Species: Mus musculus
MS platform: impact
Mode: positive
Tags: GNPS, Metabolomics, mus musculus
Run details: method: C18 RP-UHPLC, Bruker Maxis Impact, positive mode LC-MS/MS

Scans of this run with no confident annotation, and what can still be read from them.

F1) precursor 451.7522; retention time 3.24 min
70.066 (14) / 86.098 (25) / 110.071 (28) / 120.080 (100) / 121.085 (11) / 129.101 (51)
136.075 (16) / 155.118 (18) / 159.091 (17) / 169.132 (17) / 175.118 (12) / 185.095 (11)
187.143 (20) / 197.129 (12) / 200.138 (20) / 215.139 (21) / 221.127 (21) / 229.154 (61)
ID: Small ions: 159.091 C10H11N2+, 155.118 C8H15N2O+, 110.071 C5H8N3+. Formula: undetermined. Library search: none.

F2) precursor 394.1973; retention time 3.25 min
86.097 (40) C5H12N+ / 110.072 (14) C5H8N3+ / 120.081 (100) / 130.066 (16) C9H8N+ / 136.075 (11) C8H10NO+ / 141.101 (13) C7H13N2O+
155.118 (17) C8H15N2O+ / 166.085 (22) / 175.086 (25) C10H11N2O+ / 183.112 (19) C9H15N2O2+ / 200.071 (10) C12H10NO2+ (loss of C7H18N2O4) / 200.140 (18)
201.123 (19) C9H17N2O3+ (loss of C10H11NO3) / 221.094 (9) / 235.108 (58) / 236.111 (10) / 263.139 (20) C14H19N2O3+ (loss of C5H9NO3) / 281.112 (10) C13H17N2O5+ (loss of C6H11NO)
ID: Likely formula C19H27N3O6 ([M+H]+, ion C19H28N3O6+). Estimated probability 0.99.
Structure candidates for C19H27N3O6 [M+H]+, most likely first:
- Asp-Phe-Leu, CC(C)CC(NC(=O)C(Cc1ccccc1)NC(=O)C(N)CC(=O)O)C(=O)O: 0.07
- Leu-Asp-Phe, CC(C)CC(N)C(=O)NC(CC(=O)O)C(=O)NC(Cc1ccccc1)C(=O)O: 0.05
- Asp-Phe-Ile, CCC(C)C(NC(=O)C(Cc1ccccc1)NC(=O)C(N)CC(=O)O)C(=O)O: 0.05
- other: 0.83

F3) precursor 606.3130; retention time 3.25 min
120.080 (19) / 129.103 (13) C6H13N2O+ / 136.075 (38) C8H10NO+ / 169.134 (22) C9H17N2O+ / 187.107 (12) C8H15N2O3+ / 197.128 (62) C10H17N2O2+
213.123 (66) C10H17N2O3+ / 214.122 (15) C14H16NO+ / 215.138 (100) C10H19N2O3+ / 216.139 (12) / 235.109 (11) C15H13N3+• / 243.135 (17) C14H17N3O+•
244.093 (12) C9H14N3O5+ / 265.117 (36) C13H17N2O4+ / 293.112 (38) C14H17N2O5+ / 294.117 (12) / 296.196 (53) C15H26N3O3+ / 395.263 (18)
ID: Tentative composition C29H44N5O9+. Estimated probability 0.58.

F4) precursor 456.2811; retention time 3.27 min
70.066 (15) / 86.097 (21) C5H12N+ / 110.071 (10) C5H8N3+ / 120.079 (26) / 136.075 (19) C8H10NO+ / 141.102 (20) C7H13N2O+
155.081 (7) C7H11N2O2+ / 155.116 (18) / 175.119 (7) C6H15N4O2+ / 183.112 (25) C9H15N2O2+ / 183.149 (7) C10H19N2O+ / 186.124 (8) C8H16N3O2+
200.139 (58) C9H18N3O2+ / 201.121 (11) / 212.102 (14) C9H14N3O3+ / 213.089 (9) / 229.154 (100) C11H21N2O3+ / 230.157 (20)
ID: Likely formula C21H37N5O6 ([M+H]+, ion C21H38N5O6+). Estimated probability 0.89.

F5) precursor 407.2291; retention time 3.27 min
84.045 (11) C4H6NO+ / 86.097 (27) / 101.071 (11) C4H9N2O+ / 110.068 (13) / 120.081 (100) / 121.085 (13)
129.066 (11) C5H9N2O2+ / 132.102 (9) C6H14NO2+ / 136.076 (21) C8H10NO+ / 141.065 (13) C6H9N2O2+ / 166.086 (17) C9H12NO2+ / 169.130 (11)
186.089 (18) / 196.146 (40) / 197.129 (29) / 214.155 (24) C10H20N3O2+ (loss of C10H11NO3) / 230.127 (17) / 231.111 (26) C13H15N2O2+ (loss of C7H16N2O3)
ID: Tentatively Gln-Leu-Phe, CC(C)CC(NC(=O)C(N)CCC(N)=O)C(=O)NC(Cc1ccccc1)C(=O)O or a related isomer (C20H30N4O5, [M+H]+). Class: Polypeptides. Estimated probability 0.52.

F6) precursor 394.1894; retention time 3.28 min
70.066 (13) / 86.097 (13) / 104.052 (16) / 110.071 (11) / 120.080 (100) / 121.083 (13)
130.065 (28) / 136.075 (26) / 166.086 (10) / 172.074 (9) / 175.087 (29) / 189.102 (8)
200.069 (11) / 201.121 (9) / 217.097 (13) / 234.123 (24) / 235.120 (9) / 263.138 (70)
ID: Small ions: 136.075 C8H10NO+, 130.065 C9H8N+, 86.097 C5H12N+. Formula: undetermined. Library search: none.

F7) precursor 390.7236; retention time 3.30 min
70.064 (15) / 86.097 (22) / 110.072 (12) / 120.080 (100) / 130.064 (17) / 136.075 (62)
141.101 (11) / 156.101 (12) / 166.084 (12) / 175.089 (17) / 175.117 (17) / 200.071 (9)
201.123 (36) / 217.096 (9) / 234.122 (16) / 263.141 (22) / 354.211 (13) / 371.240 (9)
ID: Small ions: 136.075 C8H10NO+, 86.097 C5H12N+, 70.064 C4H8N+. Formula: undetermined. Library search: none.

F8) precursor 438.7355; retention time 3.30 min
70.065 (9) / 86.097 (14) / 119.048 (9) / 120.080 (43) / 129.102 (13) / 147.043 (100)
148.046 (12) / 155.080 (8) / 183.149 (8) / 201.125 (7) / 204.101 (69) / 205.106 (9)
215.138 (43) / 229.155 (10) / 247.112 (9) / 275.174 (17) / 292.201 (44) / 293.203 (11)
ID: Small ions: 129.102 C6H13N2O+, 86.097 C5H12N+, 70.065 C4H8N+. Formula: undetermined. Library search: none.

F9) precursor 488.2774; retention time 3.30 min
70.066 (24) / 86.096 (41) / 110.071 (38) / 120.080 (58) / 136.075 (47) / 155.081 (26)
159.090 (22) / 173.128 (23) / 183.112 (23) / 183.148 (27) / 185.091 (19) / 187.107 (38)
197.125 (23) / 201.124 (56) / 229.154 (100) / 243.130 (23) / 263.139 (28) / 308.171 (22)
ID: Small ions: 155.081 C7H11N2O2+, 86.096 C5H12N+. Formula: undetermined. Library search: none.

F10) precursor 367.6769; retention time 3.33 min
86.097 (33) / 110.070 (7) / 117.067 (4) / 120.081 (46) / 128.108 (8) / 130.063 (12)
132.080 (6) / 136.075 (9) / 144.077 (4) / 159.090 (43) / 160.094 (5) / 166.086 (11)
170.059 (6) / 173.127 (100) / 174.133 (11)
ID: Small ions: 166.086 C9H12NO2+, 132.080 C9H10N+. Formula: undetermined. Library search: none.

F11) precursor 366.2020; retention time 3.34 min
86.097 (32) C5H12N+ / 110.071 (5) C5H8N3+ / 120.081 (36) / 128.106 (9) C7H14NO+ / 159.092 (4) C10H11N2+ / 166.086 (8) C9H12NO2+
173.128 (100) C8H17N2O2+ (loss of C10H11NO3) / 174.130 (10) / 201.122 (6) C9H17N2O3+ (loss of C9H11NO2)
ID: Tentatively Ser-Leu-Phe, CC(C)CC(NC(=O)C(N)CO)C(=O)NC(Cc1ccccc1)C(=O)O or a related isomer (C18H27N3O5, [M+H]+). Class: Polypeptides. Estimated probability 0.53.
Structure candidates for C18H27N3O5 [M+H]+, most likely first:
- Ser-Leu-Phe, CC(C)CC(NC(=O)C(N)CO)C(=O)NC(Cc1ccccc1)C(=O)O: 0.26
- Ser-Ile-Phe, CCC(C)C(NC(=O)C(N)CO)C(=O)NC(Cc1ccccc1)C(=O)O: 0.07
- other: 0.67

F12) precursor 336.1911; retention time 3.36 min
86.097 (40) C5H12N+ / 103.054 (6) C8H7+ / 110.072 (7) C5H8N3+ / 120.080 (100) / 121.084 (9) / 129.101 (9) C6H13N2O+
130.087 (4) C6H12NO2+ / 143.117 (87) C7H15N2O+ (loss of C10H11NO3) / 144.122 (6) / 147.114 (7) / 159.092 (5) / 166.086 (15) C9H12NO2+ (loss of C8H14N2O2)
177.100 (5) / 203.118 (5) C12H15N2O+ (loss of C5H11NO3) / 206.098 (4) / 244.164 (12)
ID: Tentatively Gly-Leu-Phe, CC(C)CC(NC(=O)CN)C(=O)NC(Cc1ccccc1)C(=O)O or a related isomer (C17H25N3O4, [M+H]+). Estimated probability 0.51.
Structure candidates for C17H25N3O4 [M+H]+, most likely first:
- Gly-Leu-Phe, CC(C)CC(NC(=O)CN)C(=O)NC(Cc1ccccc1)C(=O)O: 0.29
- Gly-Phe-Leu, CC(C)CC(NC(=O)C(Cc1ccccc1)NC(=O)CN)C(=O)O: 0.05
- Gly-Phe-Ile, CCC(C)C(NC(=O)C(Cc1ccccc1)NC(=O)CN)C(=O)O: 0.05
- Gly-Ile-Phe, CCC(C)C(NC(=O)CN)C(=O)NC(Cc1ccccc1)C(=O)O: 0.05
- other: 0.56

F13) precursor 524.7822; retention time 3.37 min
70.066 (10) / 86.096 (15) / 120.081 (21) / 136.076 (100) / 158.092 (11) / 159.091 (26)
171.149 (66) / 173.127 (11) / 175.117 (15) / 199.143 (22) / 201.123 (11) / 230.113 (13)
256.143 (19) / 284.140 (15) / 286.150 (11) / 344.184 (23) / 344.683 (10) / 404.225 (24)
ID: Small ions: 171.149 C9H19N2O+, 159.091 C10H11N2+, 158.092 C6H12N3O2+, 136.076 C8H10NO+, 86.096 C5H12N+, 70.066 C4H8N+. Formula: undetermined. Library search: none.

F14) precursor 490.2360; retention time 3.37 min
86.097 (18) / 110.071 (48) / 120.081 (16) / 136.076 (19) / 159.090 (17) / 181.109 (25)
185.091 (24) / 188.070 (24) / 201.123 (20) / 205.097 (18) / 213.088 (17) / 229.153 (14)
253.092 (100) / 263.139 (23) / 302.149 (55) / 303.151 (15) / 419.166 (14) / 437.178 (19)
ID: Small ions: 110.071 C5H8N3+, 86.097 C5H12N+. Formula: undetermined. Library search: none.

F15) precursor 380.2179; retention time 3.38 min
86.097 (8) C5H12N+ / 103.053 (5) C8H7+ / 110.071 (7) C5H8N3+ / 120.080 (100) / 121.084 (7) / 132.101 (10) C6H14NO2+
176.106 (38) C11H14NO+ / 177.107 (6) / 185.165 (5) C10H21N2O+ (loss of C9H9NO4) / 186.089 (6) / 187.144 (10) C9H19N2O2+ (loss of C10H11NO3) / 197.131 (5)
215.137 (4) / 221.127 (17) C12H17N2O2+ (loss of C7H13NO3) / 233.148 (15)
ID: Tentatively Phe-Leu-Thr, CC(C)CC(NC(=O)C(N)Cc1ccccc1)C(=O)NC(C(=O)O)C(C)O or a related isomer (C19H29N3O5, [M+H]+). Estimated probability 0.52.

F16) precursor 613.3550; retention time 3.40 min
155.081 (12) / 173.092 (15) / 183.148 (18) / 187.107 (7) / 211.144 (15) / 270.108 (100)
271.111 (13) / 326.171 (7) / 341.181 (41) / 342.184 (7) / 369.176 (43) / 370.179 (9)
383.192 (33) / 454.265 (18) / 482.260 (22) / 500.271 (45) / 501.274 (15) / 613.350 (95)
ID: Formula: undetermined. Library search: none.

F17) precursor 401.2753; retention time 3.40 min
70.066 (13) / 72.082 (10) / 86.097 (52) C5H12N+ / 110.070 (15) / 120.080 (31) / 129.103 (16)
136.075 (17) C8H10NO+ / 143.117 (100) C7H15N2O+ / 144.121 (8) / 147.111 (9) / 157.098 (12) / 159.092 (12) C10H11N2+
171.113 (32) C8H15N2O2+ / 187.083 (9) / 229.155 (42) C11H21N2O3+ (loss of C8H16N2O2) / 231.168 (24) / 288.131 (9) / 354.111 (43)
ID: Likely formula C19H36N4O5 ([M+H]+, ion C19H37N4O5+). This scan alone may not settle the call. Estimated probability 0.92.

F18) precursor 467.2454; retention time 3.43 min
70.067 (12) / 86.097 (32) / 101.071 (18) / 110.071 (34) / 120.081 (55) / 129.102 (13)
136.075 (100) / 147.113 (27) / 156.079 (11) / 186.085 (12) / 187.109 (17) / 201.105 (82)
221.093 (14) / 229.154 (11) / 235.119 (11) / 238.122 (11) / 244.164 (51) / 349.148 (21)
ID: Small ions: 147.113 C6H15N2O2+, 129.102 C6H13N2O+, 110.071 C5H8N3+, 101.071 C4H9N2O+. Formula: undetermined. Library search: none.

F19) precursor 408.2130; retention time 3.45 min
86.097 (8) C5H12N+ / 102.054 (6) C4H8NO2+ / 120.080 (100) / 121.082 (6) / 132.102 (8) C6H14NO2+ / 136.075 (14) C8H10NO+
197.128 (11) C10H17N2O2+ / 243.133 (16) C11H19N2O4+ (loss of C9H11NO2) / 249.123 (18) C13H17N2O3+ (loss of C7H13NO3) / 277.117 (4) C14H17N2O4+ (loss of C6H13NO2)
ID: Tentatively Glu-Ile-Phe, CCC(C)C(NC(=O)C(N)CCC(=O)O)C(=O)NC(Cc1ccccc1)C(=O)O or a related isomer (C20H29N3O6, [M+H]+). Class: Polypeptides. Estimated probability 0.52.
Structure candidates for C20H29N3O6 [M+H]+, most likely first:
- Glu-Phe-Ile, CCC(C)C(NC(=O)C(Cc1ccccc1)NC(=O)C(N)CCC(=O)O)C(=O)O: 0.10
- Glu-Ile-Phe, CCC(C)C(NC(=O)C(N)CCC(=O)O)C(=O)NC(Cc1ccccc1)C(=O)O: 0.07
- other: 0.83

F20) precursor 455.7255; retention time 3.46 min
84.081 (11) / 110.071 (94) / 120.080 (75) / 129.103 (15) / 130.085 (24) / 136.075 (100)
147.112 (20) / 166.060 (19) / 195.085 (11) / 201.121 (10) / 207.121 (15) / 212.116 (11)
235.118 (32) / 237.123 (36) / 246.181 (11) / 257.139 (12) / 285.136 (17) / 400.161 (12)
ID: Small ions: 147.112 C6H15N2O2+, 129.103 C6H13N2O+, 110.071 C5H8N3+, 84.081 C5H10N+. Formula: undetermined. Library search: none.

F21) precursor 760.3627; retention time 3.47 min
101.071 (21) C4H9N2O+ / 159.091 (14) C10H11N2+ / 230.077 (18) C8H12N3O5+ / 244.093 (7) / 247.103 (16) C8H15N4O5+ / 258.159 (10) C15H20N3O+
286.154 (8) C16H20N3O2+ / 287.150 (6) C15H19N4O2+ / 315.145 (5) C16H19N4O3+ / 341.106 (8) / 358.135 (100) / 359.138 (19)
516.219 (13) / 527.190 (7) / 544.214 (46) / 545.216 (14) / 643.284 (20) / 644.286 (7)
ID: Likely formula C34H49N9O11 ([M+H]+, ion C34H50N9O11+). Class: Polypeptides. Estimated probability 0.88.
Structure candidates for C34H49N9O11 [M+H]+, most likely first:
- CC(C)C(NC(=O)C(NC(=O)C(Cc1c[nH]c2ccccc12)NC(=O)C(CCC(N)=O)NC(=O)C(CC(=O)O)NC(=O)C(N)CC(N)=O)C(C)C)C(=O)O (in silico): 0.20
- other: 0.80

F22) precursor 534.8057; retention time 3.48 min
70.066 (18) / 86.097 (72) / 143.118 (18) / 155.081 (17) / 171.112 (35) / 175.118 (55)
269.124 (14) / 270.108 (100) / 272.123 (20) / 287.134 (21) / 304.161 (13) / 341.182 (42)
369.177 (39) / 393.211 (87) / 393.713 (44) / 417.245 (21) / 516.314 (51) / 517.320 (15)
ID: Small ions: 143.118 C7H15N2O+, 86.097 C5H12N+. Formula: undetermined. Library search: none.

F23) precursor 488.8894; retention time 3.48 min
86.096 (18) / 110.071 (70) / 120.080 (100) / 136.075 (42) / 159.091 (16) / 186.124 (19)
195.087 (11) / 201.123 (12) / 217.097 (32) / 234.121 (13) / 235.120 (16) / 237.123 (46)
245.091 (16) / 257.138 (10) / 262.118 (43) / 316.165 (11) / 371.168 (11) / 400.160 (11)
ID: Small ions: 159.091 C10H11N2+, 110.071 C5H8N3+, 86.096 C5H12N+. Formula: undetermined. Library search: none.

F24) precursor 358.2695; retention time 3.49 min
86.097 (100) C5H12N+ / 110.071 (6) C5H8N3+ / 120.082 (13) / 129.102 (5) C6H13N2O+ / 137.061 (4) / 199.180 (35) C11H23N2O+ (loss of C7H13NO3)
227.177 (12) / 235.067 (5) / 245.185 (20) C12H25N2O3+ (loss of C6H11NO)
ID: Likely formula C18H35N3O4 ([M+H]+, ion C18H36N3O4+). Estimated probability 0.96.
Structure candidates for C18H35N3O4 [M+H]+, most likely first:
- Leu-leu-leu, CC(C)CC(N)C(=O)NC(CC(C)C)C(=O)NC(CC(C)C)C(=O)O: 0.15
- Ile-Ile-Ile, CCC(C)C(N)C(=O)NC(C(=O)NC(C(=O)O)C(C)CC)C(C)CC: 0.04
- other: 0.81

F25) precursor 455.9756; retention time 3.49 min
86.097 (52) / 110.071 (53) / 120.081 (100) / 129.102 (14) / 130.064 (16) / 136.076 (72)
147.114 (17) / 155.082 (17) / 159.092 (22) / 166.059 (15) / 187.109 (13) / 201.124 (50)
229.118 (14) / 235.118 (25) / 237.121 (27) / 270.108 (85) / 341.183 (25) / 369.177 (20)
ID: Small ions: 136.076 C8H10NO+, 130.064 C9H8N+, 86.097 C5H12N+. Formula: undetermined. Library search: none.
